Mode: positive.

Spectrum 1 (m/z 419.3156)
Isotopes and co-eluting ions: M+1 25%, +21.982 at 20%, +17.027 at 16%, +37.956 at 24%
strong (>30%): 71.0863 [C5H11+] 85.1020 [C6H13+] 149.0235 [C8H5O3+]
medium (5-30%): 57.0707 [C4H9+] 83.8686 87.0920 191.0705 [C11H11O3+] 209.0804 252.2525
ID: Likely formula C26H42O4 ([M+H]+, ion C26H43O4+). Class: Benzene and substituted derivatives. (p = 0.97). It comes off at 27.2 min. Collision energy 30.
Ranked candidates for C26H42O4 [M+H]+: Diisononyl phthalate, CC(C)CCCCCCOC(=O)c1ccccc1C(=O)OCCCCCCC(C)C, p=0.30 | Bis(3,5,5-trimethylhexyl) phthalate, CC(CCOC(=O)c1ccccc1C(=O)OCCC(C)CC(C)(C)C)CC(C)(C)C, p=0.05 | bis(2,4-dimethylheptyl) benzene-1,2-dicarboxylate, CCCC(C)CC(C)COC(=O)c1ccccc1C(=O)OCC(C)CC(C)CCC, p=0.03 | something else, p=0.62

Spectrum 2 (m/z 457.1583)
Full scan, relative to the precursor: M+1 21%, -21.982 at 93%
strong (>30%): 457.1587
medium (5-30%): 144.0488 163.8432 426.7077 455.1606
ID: Composition C21H26N2NaO8+; not identified further. Another ion of the same compound would help confirm this. It comes off at 27.3 min. Collision energy 30.

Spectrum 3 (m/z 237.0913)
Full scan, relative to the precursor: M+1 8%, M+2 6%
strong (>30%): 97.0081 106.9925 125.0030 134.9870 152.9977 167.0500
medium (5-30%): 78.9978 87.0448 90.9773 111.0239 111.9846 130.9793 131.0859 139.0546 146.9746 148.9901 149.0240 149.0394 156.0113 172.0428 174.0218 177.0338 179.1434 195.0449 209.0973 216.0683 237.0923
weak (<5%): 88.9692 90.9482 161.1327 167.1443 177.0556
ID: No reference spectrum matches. No formula scored well. Precursor loses CO to 209.0973, C3H6 to 195.0449. It comes off at 27.3 min. Collision energy 30.

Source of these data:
Study organism: Reticulitermes speratus
Acquired on: Q Exactive
Sample: tissue: Soldier midgut content; organism: Reticulitermes speratus; isolate: SMC_MT548
